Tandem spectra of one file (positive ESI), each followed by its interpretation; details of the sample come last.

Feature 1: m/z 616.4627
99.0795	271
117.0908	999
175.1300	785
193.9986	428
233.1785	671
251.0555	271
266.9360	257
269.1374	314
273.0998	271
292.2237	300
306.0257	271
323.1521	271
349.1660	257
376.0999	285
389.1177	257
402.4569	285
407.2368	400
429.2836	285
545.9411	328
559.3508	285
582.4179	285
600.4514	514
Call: Tentative composition C30H66NO11+. This ion alone may not settle the call. Elutes at 5.8 min.

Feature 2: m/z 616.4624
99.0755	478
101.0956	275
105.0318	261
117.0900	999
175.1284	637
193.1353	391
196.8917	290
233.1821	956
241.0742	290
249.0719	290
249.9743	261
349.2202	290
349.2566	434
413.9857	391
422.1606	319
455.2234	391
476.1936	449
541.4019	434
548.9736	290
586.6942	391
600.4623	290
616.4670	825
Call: Composition C30H66NO11+; not identified further. This ion alone may not settle the call. Some main peaks are unassigned, so the spectrum may be mixed. Elutes at 5.9 min.

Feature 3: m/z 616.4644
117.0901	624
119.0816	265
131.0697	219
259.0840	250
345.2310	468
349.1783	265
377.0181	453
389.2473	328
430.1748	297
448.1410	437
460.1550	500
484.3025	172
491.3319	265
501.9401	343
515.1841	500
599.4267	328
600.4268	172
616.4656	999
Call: Tentative composition C30H66NO11+. This scan alone may not settle the call. Some main peaks are unassigned, so the spectrum may be mixed. Elutes at 5.9 min.

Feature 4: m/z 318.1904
106.0399	92
111.0808	80 [C7H11O+]
121.0633	412 [C8H9O+]
122.0633	105
123.0663	82
149.0576	999
150.0603	75
160.0394	110 [C9H6NO2+]
167.1049	537 [C10H15O2+]
168.1067	72
195.1016	752
196.1042	132
199.0958	110 [C10H15O4+]
227.1276	385 [C12H19O4+ (loss of C3H9NO2)]
241.1430	597 [C13H21O4+ (loss of C2H7NO2)]
242.1371	110 [C12H20NO4+ (loss of C3H8O2)]
255.1217	557 [C13H19O5+ (loss of C2H9NO)]
256.1245	145
269.1382	707 [C14H21O5+ (loss of CH7NO)]
270.1415	187
283.0535	100
301.1672	87
Call: Ion C15H28NO6+, likely [M+NH4]+ of C15H24O6; structure open. Confidence 0.95. Elutes at 5.9 min.

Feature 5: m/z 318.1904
121.0360	69
121.0605	407
135.0809	52 [C9H11O+]
137.0307	60
149.0583	793 [C9H9O2+]
153.0901	69 [C9H13O2+]
163.0716	163
167.1066	184 [C10H15O2+]
181.1199	111
195.0992	521
196.1216	60
216.0342	83
223.0935	79
227.1238	184
241.1446	630 [C13H21O4+ (loss of C2H7NO2)]
242.1413	150
255.1209	136 [C13H19O5+ (loss of C2H9NO)]
256.1282	71
269.1368	999 [C14H21O5+ (loss of CH7NO)]
270.1390	215
271.1213	85
295.0381	63
Call: Ion C15H28NO6+, likely [M+NH4]+ of C15H24O6; structure open. This scan alone may not settle the call. Confidence 0.92. Elutes at 5.9 min.

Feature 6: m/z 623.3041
157.0143	54
179.0564	44
229.0729	50
266.1751	56
281.0982	58 [C12H18NaO6+]
321.1979	50
323.1455	999
323.8040	50
324.1485	371
371.9494	73
395.0800	48
415.0374	48
423.1145	39
427.4912	62
455.9856	39
456.7662	50
483.2498	44
579.2516	41
594.0157	44
621.0895	41
621.3464	85
621.4163	893
Call: Tentative composition C30H48NaO12+. This ion alone may not settle the call. Confidence 0.67. Elutes at 5.9 min.

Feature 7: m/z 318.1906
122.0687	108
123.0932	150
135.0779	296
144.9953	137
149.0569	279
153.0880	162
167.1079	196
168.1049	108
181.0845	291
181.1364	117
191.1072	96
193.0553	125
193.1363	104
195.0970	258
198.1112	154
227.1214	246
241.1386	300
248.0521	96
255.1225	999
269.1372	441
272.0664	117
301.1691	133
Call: Composition C15H28NO6+; not identified further. This scan alone may not settle the call. Some main peaks are unassigned, so the spectrum may be mixed. Elutes at 6.0 min.

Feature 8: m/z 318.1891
83.0451	99
93.0687	91 [C7H9+]
121.0634	198 [C8H9O+]
135.0779	124
149.0605	285 [C9H9O2+]
153.0905	95 [C9H13O2+]
163.0743	215 [C10H11O2+]
167.0655	206
167.1083	289
181.0779	107
181.1365	182
191.0508	103
195.1013	557
223.0751	128
227.1267	462 [C12H19O4+ (loss of C3H9NO2)]
241.1532	182
243.1517	87
255.1204	999 [C13H19O5+ (loss of C2H9NO)]
256.1136	83
269.1392	99 [C14H21O5+ (loss of CH7NO)]
271.2877	87
287.1184	87
Call: Ion C15H28NO6+, likely [M+NH4]+ of C15H24O6; structure open. This scan alone may not settle the call. Confidence 0.91. Elutes at 6.0 min.

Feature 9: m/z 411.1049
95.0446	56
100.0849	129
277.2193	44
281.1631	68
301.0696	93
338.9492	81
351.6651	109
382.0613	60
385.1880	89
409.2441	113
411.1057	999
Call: Tentative composition C20H20NaO8+. This scan alone may not settle the call. Elutes at 6.0 min.

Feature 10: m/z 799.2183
183.0349	70
241.1796	63 [C14H25O3+]
325.1629	85
386.2322	92
396.0788	66
407.2576	92
411.1041	999
412.1034	324
415.1260	70 [C27H20NaO3+]
418.0628	70
437.1915	243
438.1525	85
447.2201	92
451.1721	107
466.8775	77
495.9601	74
521.0943	74 [C23H21O14+]
577.1299	63
580.9816	63
635.0425	70
691.0400	111
795.2782	63
Call: Composition C40H40NaO16+; not identified further. This scan alone may not settle the call. Confidence 0.95. Elutes at 6.1 min.

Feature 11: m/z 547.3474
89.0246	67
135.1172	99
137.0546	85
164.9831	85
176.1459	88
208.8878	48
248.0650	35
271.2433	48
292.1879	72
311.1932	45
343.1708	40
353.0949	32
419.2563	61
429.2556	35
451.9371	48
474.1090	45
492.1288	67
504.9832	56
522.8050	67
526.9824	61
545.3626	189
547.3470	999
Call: Tentative composition C26H52NaO10+. This ion alone may not settle the call. Elutes at 6.1 min.

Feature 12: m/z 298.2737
82.0588	79
95.0867	49
107.0832	60
111.0767	82
123.1144	60
135.0833	46
135.1136	55
145.1022	53
149.0616	44
156.1707	42
158.0588	55
163.0803	90
191.1769	44
205.0767	55
238.0377	40
241.1779	55
250.2379	64
251.2718	40
262.2503	132 [C18H32N+ (loss of 2 H2O)]
275.9829	51
280.2625	999 [C18H34NO+ (loss of H2O)]
281.2699	128
Call: Ion C18H36NO2+, likely [M+H]+ of C18H35NO2; structure open. Confidence 0.81. Elutes at 6.2 min.

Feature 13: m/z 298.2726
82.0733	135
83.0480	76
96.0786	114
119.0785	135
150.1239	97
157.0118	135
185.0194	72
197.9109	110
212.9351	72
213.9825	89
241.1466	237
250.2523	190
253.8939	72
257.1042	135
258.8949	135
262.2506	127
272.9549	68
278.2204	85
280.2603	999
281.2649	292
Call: Ion C18H36NO2+, likely [M+H]+ of C18H35NO2; structure open. Some main peaks are unassigned, so the spectrum may be mixed. Elutes at 6.2 min.

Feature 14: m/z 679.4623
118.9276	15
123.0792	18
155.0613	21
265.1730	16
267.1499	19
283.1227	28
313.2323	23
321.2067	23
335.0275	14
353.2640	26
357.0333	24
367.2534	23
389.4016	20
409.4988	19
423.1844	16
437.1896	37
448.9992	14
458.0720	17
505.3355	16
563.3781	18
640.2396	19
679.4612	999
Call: Tentative composition C33H68NaO12+. This ion alone may not settle the call. Elutes at 6.3 min.

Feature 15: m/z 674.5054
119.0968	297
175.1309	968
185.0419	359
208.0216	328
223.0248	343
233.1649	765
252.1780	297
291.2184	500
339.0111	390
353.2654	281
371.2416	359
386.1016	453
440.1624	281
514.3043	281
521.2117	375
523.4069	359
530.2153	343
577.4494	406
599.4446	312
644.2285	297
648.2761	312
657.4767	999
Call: Tentative composition C33H72NO12+. This ion alone may not settle the call. Elutes at 6.3 min.

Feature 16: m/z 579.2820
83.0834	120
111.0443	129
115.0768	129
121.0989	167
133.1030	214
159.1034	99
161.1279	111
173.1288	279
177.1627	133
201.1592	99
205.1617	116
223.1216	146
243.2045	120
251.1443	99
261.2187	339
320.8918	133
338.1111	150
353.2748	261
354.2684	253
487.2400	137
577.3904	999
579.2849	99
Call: Tentative composition C27H47O11S+. This scan alone may not settle the call. Some main peaks are unassigned, so the spectrum may be mixed. Elutes at 6.3 min.

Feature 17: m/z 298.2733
79.0534	115 [C6H7+]
83.0832	84
93.0661	190
95.0867	137
98.0527	115
107.0844	331 [C8H11+]
111.1140	80
135.1214	119
139.0692	102
161.1337	93
165.1274	141
201.0790	75
213.1998	115
250.2546	279
251.2527	115
255.0540	128
276.1148	84
280.2646	999 [C18H34NO+ (loss of H2O)]
295.0249	75
Call: Ion C18H36NO2+, likely [M+H]+ of C18H35NO2; structure open. Confidence 0.85. Elutes at 6.3 min.

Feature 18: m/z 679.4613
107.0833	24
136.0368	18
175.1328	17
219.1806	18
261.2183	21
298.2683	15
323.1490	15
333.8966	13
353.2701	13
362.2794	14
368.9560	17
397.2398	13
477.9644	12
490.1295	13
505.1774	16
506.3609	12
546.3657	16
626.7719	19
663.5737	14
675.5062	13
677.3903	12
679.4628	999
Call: Tentative composition C33H68NaO12+. This ion alone may not settle the call. Elutes at 6.4 min.

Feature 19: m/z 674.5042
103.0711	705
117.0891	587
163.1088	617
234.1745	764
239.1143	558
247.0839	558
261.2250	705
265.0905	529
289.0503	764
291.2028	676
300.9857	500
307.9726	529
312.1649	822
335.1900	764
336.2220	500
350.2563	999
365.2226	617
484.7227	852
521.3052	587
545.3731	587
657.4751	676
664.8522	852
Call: Tentative composition C33H72NO12+. This ion alone may not settle the call. Elutes at 6.4 min.

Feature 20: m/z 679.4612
81.0678	33
105.0629	35
127.0341	30
131.0953	28
166.1270	24
173.1302	47
219.0427	25
243.2108	48 [C18H27+]
244.2151	57
261.2230	180
262.2240	61
335.2605	62
353.2671	363
354.2412	27
354.2706	67
387.2559	25
449.0467	31
497.3185	34
512.1893	26
579.2381	25
653.2872	37
679.4570	999 [C33H68NaO12+ precursor]
Call: [M+Na]+ of C33H68O12, probably PPG (11), CC(O)COC(C)COC(C)COC(C)COC(C)COC(C)COC(C)COC(C)COC(C)COC(C)COC(C)CO. This ion alone may not settle the call. Confidence 0.72. Elutes at 6.4 min.

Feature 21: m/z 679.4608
91.0379	82 [C3H7O3+]
94.0724	29
97.0259	30 [C3H6NaO2+]
119.0878	33
121.1022	39
135.1153	31
159.1168	52 [C12H15+]
163.0558	91
163.1030	36
163.1431	58
244.2117	41
257.0084	33
261.2178	279
311.1142	31
335.2471	36
347.1306	36
353.2654	168
354.2684	98
475.0216	36
534.2052	36
548.0645	47
679.4606	999 [C33H68NaO12+ precursor]
Call: Tentatively PPG (11), CC(O)COC(C)COC(C)COC(C)COC(C)COC(C)COC(C)COC(C)COC(C)COC(C)COC(C)CO (C33H68O12, [M+Na]+). This ion alone may not settle the call. Confidence 0.70. Elutes at 6.4 min.

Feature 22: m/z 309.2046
83.0829	60
87.0728	73
96.0524	82
97.0277	174 [C5H5O2+]
101.0081	53
109.1010	89 [C8H13+]
117.0102	76
121.0999	65 [C9H13+]
125.0931	100
159.1188	71
171.0906	53
189.1127	78 [C9H17O4+]
223.1275	256
224.1352	111
245.1773	129
273.1825	131 [C18H25O2+ (loss of 2 H2O)]
273.2147	60
274.1917	69
288.1291	60
289.0870	65
291.1935	999 [C18H27O3+ (loss of H2O)]
292.1988	303
Call: Ion C18H29O4+, likely [M+H]+ of C18H28O4; structure open. This scan alone may not settle the call. Confidence 0.75. Elutes at 6.5 min.

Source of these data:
Sample origin: Citrus sinensis
MS platform: maXis 4G
Study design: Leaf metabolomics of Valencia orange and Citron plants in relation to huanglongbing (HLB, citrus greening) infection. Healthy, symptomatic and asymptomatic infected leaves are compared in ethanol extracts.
Strain: Valencia orange
Material: leaf
Extract: ethanol
Dataset: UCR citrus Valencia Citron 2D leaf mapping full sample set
